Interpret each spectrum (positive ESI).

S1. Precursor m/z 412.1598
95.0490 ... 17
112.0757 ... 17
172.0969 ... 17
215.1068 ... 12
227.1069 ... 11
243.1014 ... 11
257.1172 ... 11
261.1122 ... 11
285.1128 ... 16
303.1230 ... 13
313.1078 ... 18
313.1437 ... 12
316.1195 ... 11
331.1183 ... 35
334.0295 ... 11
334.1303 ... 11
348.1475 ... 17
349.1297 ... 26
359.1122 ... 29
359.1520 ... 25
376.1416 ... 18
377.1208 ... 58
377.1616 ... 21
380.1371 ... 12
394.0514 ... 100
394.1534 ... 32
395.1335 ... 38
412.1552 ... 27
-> The ion is C19H26NO9+. Observed at 3.7 min.

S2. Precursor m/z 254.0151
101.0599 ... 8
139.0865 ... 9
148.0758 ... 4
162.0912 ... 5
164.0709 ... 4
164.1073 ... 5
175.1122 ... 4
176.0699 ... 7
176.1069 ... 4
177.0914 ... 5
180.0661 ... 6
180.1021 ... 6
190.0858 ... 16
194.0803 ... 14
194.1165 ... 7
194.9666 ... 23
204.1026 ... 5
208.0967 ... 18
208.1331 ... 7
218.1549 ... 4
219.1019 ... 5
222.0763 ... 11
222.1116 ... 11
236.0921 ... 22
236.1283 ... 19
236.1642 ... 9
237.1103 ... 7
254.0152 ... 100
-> Unassigned. Observed at 3.8 min.

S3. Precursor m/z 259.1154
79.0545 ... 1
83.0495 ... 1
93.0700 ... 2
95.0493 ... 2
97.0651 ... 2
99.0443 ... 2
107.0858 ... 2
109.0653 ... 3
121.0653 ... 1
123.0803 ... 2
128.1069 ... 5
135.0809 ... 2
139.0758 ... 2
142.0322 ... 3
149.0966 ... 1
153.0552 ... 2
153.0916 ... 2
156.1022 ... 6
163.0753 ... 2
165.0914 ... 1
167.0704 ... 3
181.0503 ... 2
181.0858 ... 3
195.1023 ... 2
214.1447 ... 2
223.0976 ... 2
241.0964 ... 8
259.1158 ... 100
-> Ion C10H20NaO6+, likely [M+Na]+ of C10H20O6; structure open. Another ion of the same compound would help confirm this. Estimated probability 0.92. Observed at 3.6 min.
Peak assignments: m/z 79.0545 C6H7+ | m/z 83.0495 C5H7O+ | m/z 93.0700 C7H9+ | m/z 95.0493 C6H7O+ | m/z 97.0651 C6H9O+ | m/z 99.0443 C5H7O2+ | m/z 107.0858 C8H11+ | m/z 109.0653 C7H9O+ | m/z 121.0653 C8H9O+ | m/z 135.0809 C9H11O+ | m/z 139.0758 C8H11O2+ | m/z 153.0552 C8H9O3+ | m/z 153.0916 C9H13O2+ | m/z 163.0753 C10H11O2+ | m/z 165.0914 C10H13O2+ | m/z 167.0704 C9H11O3+ | m/z 181.0858 C10H13O3+ | m/z 259.1158 C10H20NaO6+ precursor

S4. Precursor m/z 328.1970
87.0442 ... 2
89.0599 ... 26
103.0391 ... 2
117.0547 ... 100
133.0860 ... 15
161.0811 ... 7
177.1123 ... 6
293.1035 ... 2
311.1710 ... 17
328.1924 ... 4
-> Likely COC(=O)COCCOCCOCCOCCOCCO (C13H26O8, [M+NH4]+). Likely class: Carboxylic acids and derivatives. Estimated probability 0.73. Observed at 3.8 min.
Peak assignments: m/z 89.0599 C4H9O2+ (piece *CCOCCO) | m/z 117.0547 C5H9O3+ | m/z 133.0860 C6H13O3+ (piece *CCOCCOCCO) | m/z 161.0811 C7H13O4+ | m/z 177.1123 C8H17O4+ (piece *CCOCCOCCOCCO) | m/z 311.1710 C13H27O8+
Possible structures for C13H26O8 [M+NH4]+ (probability): COC(=O)COCCOCCOCCOCCOCCO, p=73% | none of these, p=27%

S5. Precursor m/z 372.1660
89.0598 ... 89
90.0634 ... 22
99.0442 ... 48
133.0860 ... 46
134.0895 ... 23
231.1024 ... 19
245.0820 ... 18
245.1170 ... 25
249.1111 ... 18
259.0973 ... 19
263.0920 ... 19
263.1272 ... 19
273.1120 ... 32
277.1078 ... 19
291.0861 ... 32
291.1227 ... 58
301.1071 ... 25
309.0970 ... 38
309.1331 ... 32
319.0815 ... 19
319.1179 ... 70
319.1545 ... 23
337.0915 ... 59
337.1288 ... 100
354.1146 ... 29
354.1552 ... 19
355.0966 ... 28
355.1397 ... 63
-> Neutral losses: NH3 to 355.1397, H2O to 354.1552, H2O + NH3 to 337.1288. Ranked ion formulas (unconfirmed): C17H26NO8+ (score 0.88, explains 74%). Assuming C17H26NO8+: assigned ions: 355.1397 C17H23O8+, 354.1552 C17H24NO7+, 337.1288 C17H21O7+, 319.1179 C17H19O6+, 309.1331 C16H21O6+, 309.0970 C15H17O7+, 301.1071 C17H17O5+, 291.1227 C16H19O5+, 291.0861 C15H15O6+, 277.1078 C15H17O5+, 273.1120 C16H17O4+, 263.1272 C15H19O4+, 263.0920 C14H15O5+, 259.0973 C15H15O4+, 245.1170 C15H17O3+, 245.0820 C14H13O4+, 231.1024 C14H15O3+, 133.0860 C6H13O3+, 99.0442 C5H7O2+, 89.0598 C4H9O2+. Observed at 3.6 min.

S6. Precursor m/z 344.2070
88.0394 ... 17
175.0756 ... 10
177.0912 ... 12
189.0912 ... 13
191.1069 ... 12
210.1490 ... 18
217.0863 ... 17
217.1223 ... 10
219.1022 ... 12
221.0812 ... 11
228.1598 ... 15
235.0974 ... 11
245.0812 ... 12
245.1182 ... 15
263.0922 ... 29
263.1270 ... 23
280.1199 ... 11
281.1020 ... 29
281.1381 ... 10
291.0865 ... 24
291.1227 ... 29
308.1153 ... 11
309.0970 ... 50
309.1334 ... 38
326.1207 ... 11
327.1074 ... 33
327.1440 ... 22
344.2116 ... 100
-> Probably not a sample metabolite as such: calcium adduct ion, CaC12H33N4O3Na+. Estimated probability 0.71. Observed at 3.7 min.

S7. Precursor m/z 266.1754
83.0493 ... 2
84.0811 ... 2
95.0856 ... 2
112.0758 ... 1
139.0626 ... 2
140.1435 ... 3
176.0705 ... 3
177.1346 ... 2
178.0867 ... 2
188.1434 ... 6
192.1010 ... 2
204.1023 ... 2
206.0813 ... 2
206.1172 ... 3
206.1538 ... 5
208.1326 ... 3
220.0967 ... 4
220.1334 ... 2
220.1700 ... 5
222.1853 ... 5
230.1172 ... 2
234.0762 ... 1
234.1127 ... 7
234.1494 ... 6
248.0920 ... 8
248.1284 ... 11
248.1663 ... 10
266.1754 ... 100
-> Tentative composition C15H24NO3+. Estimated probability 0.88. Observed at 3.7 min.
Peak assignments: m/z 83.0493 C5H7O+ | m/z 84.0811 C5H10N+ | m/z 95.0856 C7H11+ | m/z 112.0758 C6H10NO+ | m/z 139.0626 C7H9NO2+• | m/z 140.1435 C9H18N+ | m/z 178.0867 C10H12NO2+ | m/z 188.1434 C13H18N+ | m/z 192.1010 C11H14NO2+ | m/z 204.1023 C12H14NO2+ | m/z 206.1172 C12H16NO2+ | m/z 206.1538 C13H20NO+ | m/z 208.1326 C12H18NO2+ | m/z 220.1334 C13H18NO2+ | m/z 220.1700 C14H22NO+ | m/z 222.1853 C14H24NO+ | m/z 234.1494 C14H20NO2+ | m/z 266.1754 C15H24NO3+ precursor

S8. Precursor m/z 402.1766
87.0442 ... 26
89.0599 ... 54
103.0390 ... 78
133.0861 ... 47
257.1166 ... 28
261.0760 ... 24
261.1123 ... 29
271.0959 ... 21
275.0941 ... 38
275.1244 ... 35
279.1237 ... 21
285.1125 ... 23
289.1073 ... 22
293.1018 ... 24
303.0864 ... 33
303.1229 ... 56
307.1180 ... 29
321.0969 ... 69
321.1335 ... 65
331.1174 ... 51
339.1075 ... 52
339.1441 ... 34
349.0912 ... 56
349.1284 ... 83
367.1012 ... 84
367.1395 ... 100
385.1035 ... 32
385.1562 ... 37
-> Neutral losses: H2O + NH3 to 367.1395. By mass alone: 133.0861 C6H13O3+, 103.0390 C4H7O3+, 89.0599 C4H9O2+, 87.0442 C4H7O2+. Observed at 3.7 min.

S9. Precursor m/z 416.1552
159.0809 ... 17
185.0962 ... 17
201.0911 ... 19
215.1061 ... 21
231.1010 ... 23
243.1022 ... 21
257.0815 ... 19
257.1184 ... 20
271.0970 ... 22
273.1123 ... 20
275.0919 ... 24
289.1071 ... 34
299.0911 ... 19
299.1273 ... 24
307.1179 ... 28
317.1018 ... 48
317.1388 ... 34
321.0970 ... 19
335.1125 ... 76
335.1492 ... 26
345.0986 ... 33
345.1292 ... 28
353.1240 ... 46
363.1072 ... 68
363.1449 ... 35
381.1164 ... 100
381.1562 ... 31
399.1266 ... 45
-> Ion C18H26NO10+, likely [M+NH4]+ of C18H22O10; structure open. Estimated probability 0.98. Observed at 3.6 min.
Peak assignments: m/z 159.0809 C11H11O+ | m/z 185.0962 C13H13O+ | m/z 201.0911 C13H13O2+ | m/z 215.1061 C14H15O2+ | m/z 231.1010 C14H15O3+ | m/z 243.1022 C15H15O3+ | m/z 257.0815 C15H13O4+ | m/z 271.0970 C16H15O4+ | m/z 273.1123 C16H17O4+ | m/z 275.0919 C15H15O5+ | m/z 289.1071 C16H17O5+ | m/z 299.0911 C17H15O5+ | m/z 307.1179 C16H19O6+ | m/z 317.1018 C17H17O6+ | m/z 321.0970 C16H17O7+ | m/z 335.1125 C17H19O7+ | m/z 353.1240 C17H21O8+ | m/z 363.1072 C18H19O8+

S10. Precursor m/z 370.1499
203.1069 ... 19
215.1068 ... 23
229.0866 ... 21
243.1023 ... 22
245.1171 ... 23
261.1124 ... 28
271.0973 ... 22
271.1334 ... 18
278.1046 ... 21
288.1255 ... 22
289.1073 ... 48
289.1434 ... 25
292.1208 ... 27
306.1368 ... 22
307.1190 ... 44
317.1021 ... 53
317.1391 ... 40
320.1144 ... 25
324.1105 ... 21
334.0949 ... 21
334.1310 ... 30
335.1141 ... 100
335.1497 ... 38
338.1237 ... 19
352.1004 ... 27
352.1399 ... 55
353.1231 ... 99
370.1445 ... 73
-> Neutral losses: NH3 to 353.1231, H2O to 352.1399, CH4O to 338.1237. Observed at 3.7 min.

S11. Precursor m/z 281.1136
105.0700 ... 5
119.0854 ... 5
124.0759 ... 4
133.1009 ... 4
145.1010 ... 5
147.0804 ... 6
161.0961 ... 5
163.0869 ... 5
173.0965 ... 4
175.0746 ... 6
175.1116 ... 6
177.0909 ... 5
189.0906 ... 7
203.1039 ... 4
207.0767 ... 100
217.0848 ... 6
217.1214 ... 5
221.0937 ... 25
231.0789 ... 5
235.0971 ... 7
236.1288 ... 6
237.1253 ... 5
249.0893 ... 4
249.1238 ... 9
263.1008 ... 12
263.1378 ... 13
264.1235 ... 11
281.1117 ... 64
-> Ion C13H17N2O5+, likely [M+H]+ of C13H16N2O5; structure open. Estimated probability 0.86. Observed at 3.8 min.
Peak assignments: m/z 105.0700 C8H9+ | m/z 119.0854 C9H11+ | m/z 124.0759 C7H10NO+ | m/z 133.1009 C10H13+ | m/z 145.1010 C11H13+ | m/z 147.0804 C10H11O+ | m/z 161.0961 C11H13O+ | m/z 163.0869 C9H11N2O+ | m/z 175.0746 C11H11O2+ | m/z 175.1116 C12H15O+ | m/z 177.0909 C11H13O2+ | m/z 189.0906 C12H13O2+ | m/z 207.0767 C10H11N2O3+ | m/z 281.1117 C13H17N2O5+ precursor

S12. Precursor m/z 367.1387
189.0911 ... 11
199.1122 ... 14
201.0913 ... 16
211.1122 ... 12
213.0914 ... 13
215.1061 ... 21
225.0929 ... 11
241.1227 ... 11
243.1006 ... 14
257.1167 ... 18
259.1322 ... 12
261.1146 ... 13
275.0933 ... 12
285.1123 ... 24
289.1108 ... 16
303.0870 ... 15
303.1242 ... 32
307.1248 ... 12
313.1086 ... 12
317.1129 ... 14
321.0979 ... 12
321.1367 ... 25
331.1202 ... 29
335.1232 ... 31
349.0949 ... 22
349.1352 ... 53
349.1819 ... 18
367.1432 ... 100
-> Neutral losses: C2H6O to 321.0979. Observed at 3.7 min.

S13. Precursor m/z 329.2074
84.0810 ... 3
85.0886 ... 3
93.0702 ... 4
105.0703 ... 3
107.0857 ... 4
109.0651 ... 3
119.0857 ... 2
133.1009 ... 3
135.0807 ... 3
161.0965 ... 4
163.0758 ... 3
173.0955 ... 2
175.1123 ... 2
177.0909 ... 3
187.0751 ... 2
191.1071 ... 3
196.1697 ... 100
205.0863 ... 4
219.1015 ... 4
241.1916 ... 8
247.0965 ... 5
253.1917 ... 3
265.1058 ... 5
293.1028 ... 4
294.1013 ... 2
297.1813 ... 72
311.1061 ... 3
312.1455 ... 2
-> Neutral losses: CH4O to 297.1813. Ranked ion formulas (unconfirmed): C16H29N2O5+ (score 0.42, explains 81%). Observed at 3.6 min.

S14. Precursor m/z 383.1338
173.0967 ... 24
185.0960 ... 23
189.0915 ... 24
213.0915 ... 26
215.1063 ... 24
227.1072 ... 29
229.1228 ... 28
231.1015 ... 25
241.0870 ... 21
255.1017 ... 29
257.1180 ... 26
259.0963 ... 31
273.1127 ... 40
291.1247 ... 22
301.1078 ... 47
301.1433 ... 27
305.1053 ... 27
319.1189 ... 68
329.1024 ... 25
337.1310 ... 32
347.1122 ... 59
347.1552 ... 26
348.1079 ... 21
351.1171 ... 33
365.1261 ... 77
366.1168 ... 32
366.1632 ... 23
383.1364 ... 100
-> Neutral losses: 2 H2O to 347.1122, 3 H2O to 329.1024, CH2O2 + H2O to 319.1189. Observed at 3.7 min.

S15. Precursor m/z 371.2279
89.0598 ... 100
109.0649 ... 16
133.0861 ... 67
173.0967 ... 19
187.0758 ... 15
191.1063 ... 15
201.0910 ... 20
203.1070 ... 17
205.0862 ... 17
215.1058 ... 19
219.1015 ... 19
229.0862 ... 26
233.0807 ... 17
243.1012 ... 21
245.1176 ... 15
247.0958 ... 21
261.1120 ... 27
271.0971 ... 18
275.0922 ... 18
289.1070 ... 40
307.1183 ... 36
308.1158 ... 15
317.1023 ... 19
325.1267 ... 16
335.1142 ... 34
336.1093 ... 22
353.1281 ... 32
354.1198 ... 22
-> Likely Octaethylene glycol, OCCOCCOCCOCCOCCOCCOCCOCCO or a close isomer (C16H34O9, [M+H]+). Observed at 3.6 min.

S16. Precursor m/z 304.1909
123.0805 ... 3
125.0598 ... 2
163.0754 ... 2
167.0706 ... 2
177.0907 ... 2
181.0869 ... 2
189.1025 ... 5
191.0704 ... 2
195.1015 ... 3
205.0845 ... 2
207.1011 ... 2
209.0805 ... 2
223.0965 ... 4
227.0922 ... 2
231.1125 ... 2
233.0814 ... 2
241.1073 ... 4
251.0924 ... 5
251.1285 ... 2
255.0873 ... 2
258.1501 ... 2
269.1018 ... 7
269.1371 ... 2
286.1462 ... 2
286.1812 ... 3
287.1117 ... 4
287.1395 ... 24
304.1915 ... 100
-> Tentative composition C18H26NO3+. Observed at 3.6 min.

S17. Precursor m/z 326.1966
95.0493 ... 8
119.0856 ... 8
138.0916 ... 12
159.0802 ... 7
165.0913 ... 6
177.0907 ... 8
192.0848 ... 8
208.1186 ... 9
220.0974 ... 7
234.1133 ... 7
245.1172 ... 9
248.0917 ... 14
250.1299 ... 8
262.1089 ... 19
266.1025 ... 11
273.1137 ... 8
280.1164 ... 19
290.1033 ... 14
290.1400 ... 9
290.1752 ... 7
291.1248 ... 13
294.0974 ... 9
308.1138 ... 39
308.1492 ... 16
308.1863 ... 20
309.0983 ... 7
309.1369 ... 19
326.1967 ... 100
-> Probably not a sample metabolite as such: calcium adduct ion, CaC11H32N3O5+. Estimated probability 0.53. Observed at 3.8 min.

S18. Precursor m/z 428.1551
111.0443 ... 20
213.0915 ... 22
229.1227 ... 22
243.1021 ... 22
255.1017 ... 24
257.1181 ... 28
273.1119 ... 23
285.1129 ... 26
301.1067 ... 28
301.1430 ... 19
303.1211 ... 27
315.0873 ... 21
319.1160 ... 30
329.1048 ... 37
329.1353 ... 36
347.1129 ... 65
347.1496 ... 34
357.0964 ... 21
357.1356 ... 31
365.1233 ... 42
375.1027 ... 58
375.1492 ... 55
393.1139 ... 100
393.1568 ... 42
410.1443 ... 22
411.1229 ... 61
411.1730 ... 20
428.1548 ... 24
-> The ion is C19H26NO10+. A better scan would help confirm this. Observed at 3.7 min.

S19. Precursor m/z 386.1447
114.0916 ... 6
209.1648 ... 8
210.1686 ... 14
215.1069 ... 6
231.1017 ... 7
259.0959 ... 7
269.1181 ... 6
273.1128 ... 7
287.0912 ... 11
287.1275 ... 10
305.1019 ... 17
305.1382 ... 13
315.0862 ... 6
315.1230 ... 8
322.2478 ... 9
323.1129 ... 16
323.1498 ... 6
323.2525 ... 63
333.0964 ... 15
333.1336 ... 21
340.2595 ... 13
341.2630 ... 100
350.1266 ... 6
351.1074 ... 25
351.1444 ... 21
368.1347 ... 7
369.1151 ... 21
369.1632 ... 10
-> Ion C17H24NO9+, likely [M+NH4]+ of C17H20O9; structure open. Some main peaks are unassigned, so the spectrum may be mixed. Observed at 3.8 min.

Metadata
Source given for the study: environmental samples
Instrument: Q Exactive
Material: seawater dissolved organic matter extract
Setting: dark incubation experiment
Extract: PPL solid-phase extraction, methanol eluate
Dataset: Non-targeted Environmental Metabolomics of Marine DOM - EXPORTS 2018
